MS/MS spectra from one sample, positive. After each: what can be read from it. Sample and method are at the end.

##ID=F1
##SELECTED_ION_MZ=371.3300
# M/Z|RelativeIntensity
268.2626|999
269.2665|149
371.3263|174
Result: Best ion formula, uncertain: C21H43N2O3+. Observed at 315 s.
Peak assignments: 371.3263 = C21H43N2O3+ precursor; 268.2626 = C17H34NO+

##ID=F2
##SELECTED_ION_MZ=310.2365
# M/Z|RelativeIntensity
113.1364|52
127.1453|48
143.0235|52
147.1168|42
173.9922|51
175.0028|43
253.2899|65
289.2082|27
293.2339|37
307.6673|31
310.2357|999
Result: Best ion formula, uncertain: C16H33NNaO3+. This ion alone may not settle the call. Observed at 316 s.

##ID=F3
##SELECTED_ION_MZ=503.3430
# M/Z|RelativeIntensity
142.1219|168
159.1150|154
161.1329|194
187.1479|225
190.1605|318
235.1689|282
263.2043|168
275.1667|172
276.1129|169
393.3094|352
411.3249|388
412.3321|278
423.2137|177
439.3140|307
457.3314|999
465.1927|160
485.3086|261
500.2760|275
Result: No annotation. Observed at 330 s.

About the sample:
Organism or sample type: Homo sapiens
MS platform: maXis
Study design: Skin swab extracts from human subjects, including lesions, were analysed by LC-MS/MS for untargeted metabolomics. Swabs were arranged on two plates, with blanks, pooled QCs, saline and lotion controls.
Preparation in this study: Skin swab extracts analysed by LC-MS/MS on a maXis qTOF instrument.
Material: skin swab extract
Data set: skin swabs
